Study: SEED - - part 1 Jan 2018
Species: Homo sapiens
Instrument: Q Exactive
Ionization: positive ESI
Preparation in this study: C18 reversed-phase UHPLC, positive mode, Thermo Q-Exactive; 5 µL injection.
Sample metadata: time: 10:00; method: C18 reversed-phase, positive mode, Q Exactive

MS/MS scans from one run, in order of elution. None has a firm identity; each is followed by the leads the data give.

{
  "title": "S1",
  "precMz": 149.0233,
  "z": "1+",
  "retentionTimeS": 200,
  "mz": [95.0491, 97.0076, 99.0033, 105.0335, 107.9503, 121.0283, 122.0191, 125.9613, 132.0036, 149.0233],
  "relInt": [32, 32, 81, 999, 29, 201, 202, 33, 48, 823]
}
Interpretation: Ion formula C8H5O3+; adduct and structure open. This scan alone may not settle the call.
Fragment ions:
- 105.0335 = C7H5O+ loss of CO2
- 121.0283 = C7H5O2+ loss of CO
- 149.0233 = C8H5O3+ precursor

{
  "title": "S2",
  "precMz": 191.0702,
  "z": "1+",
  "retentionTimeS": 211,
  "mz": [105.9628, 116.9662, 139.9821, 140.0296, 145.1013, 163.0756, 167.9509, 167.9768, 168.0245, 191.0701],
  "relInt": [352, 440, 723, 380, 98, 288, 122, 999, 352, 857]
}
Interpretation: Ion formula C11H11O3+; adduct and structure open. This scan alone may not settle the call. Some main peaks are unassigned, so the spectrum may be mixed.

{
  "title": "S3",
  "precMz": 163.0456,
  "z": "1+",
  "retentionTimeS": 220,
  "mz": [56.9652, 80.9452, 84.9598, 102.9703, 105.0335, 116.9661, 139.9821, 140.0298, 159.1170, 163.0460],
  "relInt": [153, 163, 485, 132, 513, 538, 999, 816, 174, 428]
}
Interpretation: Unassigned.

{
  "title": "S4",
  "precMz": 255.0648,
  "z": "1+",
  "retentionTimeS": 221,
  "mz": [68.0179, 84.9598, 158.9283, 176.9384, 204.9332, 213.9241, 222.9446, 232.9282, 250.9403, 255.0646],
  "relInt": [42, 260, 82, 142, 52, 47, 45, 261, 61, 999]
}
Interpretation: Likely inorganic or metal-containing ion.

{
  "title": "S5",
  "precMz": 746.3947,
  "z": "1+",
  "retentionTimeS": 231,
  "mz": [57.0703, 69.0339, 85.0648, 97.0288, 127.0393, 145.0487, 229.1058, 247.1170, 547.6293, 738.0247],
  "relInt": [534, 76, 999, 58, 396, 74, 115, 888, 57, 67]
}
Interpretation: [M+NH4]+ of C36H56O15; a weak lead is C=C1C2CCC3C4(C)CC(OC5OC(CO)C(OC6OC(CO)C(O)C(O)C6O)C(O)C5OC(=O)CC(C)C)CC(C(=O)O)C4CCC3(C2)C1O or something close to it. Class: Prenol lipids.
Fragment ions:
- 57.0703 = C4H9+
- 69.0339 = C4H5O+
- 85.0648 = C5H9O+
- 97.0288 = C5H5O2+
- 127.0393 = C6H7O3+
- 145.0487 = C6H9O4+
- 247.1170 = C11H19O6+
Ranked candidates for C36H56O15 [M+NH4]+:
- C=C1C2CCC3C4(C)CC(OC5OC(CO)C(O)C(OC6OC(CO)C(O)C(O)C6O)C5OC(=O)CC(C)C)CC(C(=O)O)C4CCC3(C2)C1O, p=17%
- C=C1C2CCC3C4(C)CC(OC5OC(CO)C(OC6OC(CO)C(O)C(O)C6O)C(O)C5OC(=O)CC(C)C)CC(C(=O)O)C4CCC3(C2)C1O, p=10%
- not listed, p=73%

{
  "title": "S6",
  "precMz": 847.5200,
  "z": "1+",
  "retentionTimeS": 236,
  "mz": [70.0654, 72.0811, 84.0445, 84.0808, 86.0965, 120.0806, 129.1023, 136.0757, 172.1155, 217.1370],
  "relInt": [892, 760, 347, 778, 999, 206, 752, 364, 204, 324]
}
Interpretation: By mass alone: 136.0757 C8H10NO+, 129.1023 C6H13N2O+, 120.0806 C8H10N+, 86.0965 C5H12N+, 84.0808 C5H10N+, 84.0445 C4H6NO+, 72.0811 C4H10N+, 70.0654 C4H8N+. Often a marker: 136.0757 (tyrosine immonium), 120.0806 (phenylalanine immonium), 86.0965 (leucine or isoleucine immonium); isomers are possible.

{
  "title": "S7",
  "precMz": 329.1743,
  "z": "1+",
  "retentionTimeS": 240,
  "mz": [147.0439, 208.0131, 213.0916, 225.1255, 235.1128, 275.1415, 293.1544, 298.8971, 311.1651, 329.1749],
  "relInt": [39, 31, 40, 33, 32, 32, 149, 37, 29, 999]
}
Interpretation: Ion formula C20H25O4+; adduct and structure open.

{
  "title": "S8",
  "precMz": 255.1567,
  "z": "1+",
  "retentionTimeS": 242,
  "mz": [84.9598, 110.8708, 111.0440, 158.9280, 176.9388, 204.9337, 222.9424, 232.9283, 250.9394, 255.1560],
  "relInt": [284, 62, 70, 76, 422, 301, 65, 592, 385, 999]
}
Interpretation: Likely inorganic or metal-containing ion.
